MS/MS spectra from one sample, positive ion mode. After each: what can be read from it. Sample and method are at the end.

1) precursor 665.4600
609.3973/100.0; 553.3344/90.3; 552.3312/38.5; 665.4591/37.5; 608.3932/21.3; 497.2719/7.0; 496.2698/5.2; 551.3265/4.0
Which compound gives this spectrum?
Losses from the precursor: C4H8 to 609.3973. Tentative formulas, best first: C38H65O9+ (score 0.55, explains 86%). If right, neutral C38H64O9, [M+H]+. Assuming C38H65O9+: fragments: 609.3973 C34H57O9+, 553.3344 C30H49O9+, 497.2719 C26H41O9+. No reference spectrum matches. It comes off at 3013 s.

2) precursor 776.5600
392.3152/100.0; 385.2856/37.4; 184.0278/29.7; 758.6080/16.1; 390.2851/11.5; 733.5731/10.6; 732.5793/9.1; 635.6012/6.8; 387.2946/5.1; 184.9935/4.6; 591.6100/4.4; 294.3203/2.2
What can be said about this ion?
Tentative composition C45H79NO7P+. This scan alone may not settle the call. Estimated probability 0.66. It comes off at 3017 s.
Fragment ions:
184.0278 C8H9O3P+•
385.2856 C22H42O3P+
392.3152 C24H42NO3+

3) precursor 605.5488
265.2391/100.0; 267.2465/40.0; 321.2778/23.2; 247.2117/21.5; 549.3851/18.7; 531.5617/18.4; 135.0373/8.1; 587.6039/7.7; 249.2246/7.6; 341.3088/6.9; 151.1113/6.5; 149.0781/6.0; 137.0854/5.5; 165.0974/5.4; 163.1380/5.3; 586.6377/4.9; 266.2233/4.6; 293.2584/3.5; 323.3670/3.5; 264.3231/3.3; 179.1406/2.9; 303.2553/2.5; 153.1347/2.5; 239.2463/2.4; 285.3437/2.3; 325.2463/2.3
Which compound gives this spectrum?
The ion is C39H73O4+. This scan alone may not settle the call. Much of the strong signal is not assigned to this ion. It comes off at 3009 s.

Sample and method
Sample origin: Homo sapiens
Mass spectrometer: LTQ Orbitrap Velos
Study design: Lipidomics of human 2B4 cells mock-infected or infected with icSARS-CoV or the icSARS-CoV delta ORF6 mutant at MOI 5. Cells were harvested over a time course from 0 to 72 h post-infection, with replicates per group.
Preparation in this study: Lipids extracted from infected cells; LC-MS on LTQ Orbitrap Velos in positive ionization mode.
Material: cells
Time: 12 h post-infection
Method: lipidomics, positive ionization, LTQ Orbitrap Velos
Dose: MOI 5
Treatment: mock infection
Strain: 2B4
Study: Lipidomics charactarization of SARS infected 2B4 cells positive ionization
Tags: proteomics
MassIVE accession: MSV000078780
